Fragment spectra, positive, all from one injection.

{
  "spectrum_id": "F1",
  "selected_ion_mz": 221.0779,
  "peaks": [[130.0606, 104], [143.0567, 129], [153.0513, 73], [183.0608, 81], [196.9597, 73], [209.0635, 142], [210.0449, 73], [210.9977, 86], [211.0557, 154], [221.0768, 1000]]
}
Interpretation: Tentative composition C10H14NaO4+. A better scan would help confirm this. RT 1.9 min.

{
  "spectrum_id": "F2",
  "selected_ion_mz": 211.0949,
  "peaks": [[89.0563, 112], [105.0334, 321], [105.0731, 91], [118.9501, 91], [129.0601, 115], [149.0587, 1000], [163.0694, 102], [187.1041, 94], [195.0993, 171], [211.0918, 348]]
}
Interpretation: Tentative composition C9H16NaO4+. A better scan would help confirm this. RT 1.8 min.

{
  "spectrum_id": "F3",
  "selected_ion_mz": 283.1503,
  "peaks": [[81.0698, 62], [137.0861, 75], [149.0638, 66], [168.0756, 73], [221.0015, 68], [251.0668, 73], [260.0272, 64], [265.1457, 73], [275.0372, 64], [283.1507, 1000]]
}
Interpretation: Tentative composition C13H24NaO5+. This spectrum alone may not be enough to confirm it. RT 1.7 min.

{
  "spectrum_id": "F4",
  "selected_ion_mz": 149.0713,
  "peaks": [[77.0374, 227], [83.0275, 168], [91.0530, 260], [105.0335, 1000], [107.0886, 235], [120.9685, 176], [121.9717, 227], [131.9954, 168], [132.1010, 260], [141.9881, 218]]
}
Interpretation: Tentative composition C8H9N2O+. RT 1.8 min.

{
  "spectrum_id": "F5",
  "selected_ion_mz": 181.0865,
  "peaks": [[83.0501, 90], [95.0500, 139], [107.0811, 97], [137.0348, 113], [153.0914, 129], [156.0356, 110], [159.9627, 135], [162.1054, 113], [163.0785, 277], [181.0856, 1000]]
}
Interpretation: Tentative composition C10H13O3+. A better scan would help confirm this. RT 2.0 min.

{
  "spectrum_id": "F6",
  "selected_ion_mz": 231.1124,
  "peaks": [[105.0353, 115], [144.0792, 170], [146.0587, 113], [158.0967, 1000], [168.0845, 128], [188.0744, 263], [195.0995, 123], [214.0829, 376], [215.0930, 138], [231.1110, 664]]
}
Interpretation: [M+H]+ of C13H14N2O2; probably Tetrahydroharman-3-carboxylic acid, CC1NC(C(=O)O)Cc2c1[nH]c1ccccc21 or a near isomer. RT 1.8 min.

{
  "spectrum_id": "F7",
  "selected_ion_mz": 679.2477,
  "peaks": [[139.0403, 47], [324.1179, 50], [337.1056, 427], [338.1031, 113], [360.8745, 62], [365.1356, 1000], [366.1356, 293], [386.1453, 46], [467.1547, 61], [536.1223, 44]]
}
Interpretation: Tentative composition C35H35N8O5S+. A better scan would help confirm this. RT 1.6 min.
Peak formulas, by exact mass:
386.1453 C18H20N5O5+
Ranked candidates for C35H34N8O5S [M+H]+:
[C-]#[N+]C(=Cc1cc2c(s1)-c1ccc(N(C)CCOC(=O)NCc3ccc(COc4nc(N)nc5nc[nH]c45)cc3)cc1C2(C)C)C(=O)OC: 17%
COC(=O)C(C#N)=Cc1cc2c(s1)-c1ccc(N(C)CCOC(=O)NCc3ccc(COc4nc(N)nc5nc[nH]c45)cc3)cc1C2(C)C: 6%
something else: 77%

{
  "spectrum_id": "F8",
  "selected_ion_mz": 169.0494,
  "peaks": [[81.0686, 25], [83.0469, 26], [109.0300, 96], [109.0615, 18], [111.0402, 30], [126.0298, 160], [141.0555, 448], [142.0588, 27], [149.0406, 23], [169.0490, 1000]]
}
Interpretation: The ion is C8H9O4+. A better scan would help confirm this. RT 1.7 min.

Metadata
Species: Homo sapiens
Acquired on: maXis
Preparation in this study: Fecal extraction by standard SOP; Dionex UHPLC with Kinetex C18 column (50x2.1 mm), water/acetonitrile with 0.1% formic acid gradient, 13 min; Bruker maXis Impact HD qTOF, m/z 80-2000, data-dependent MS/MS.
Material: feces
Dataset: Danone fermentation study
MassIVE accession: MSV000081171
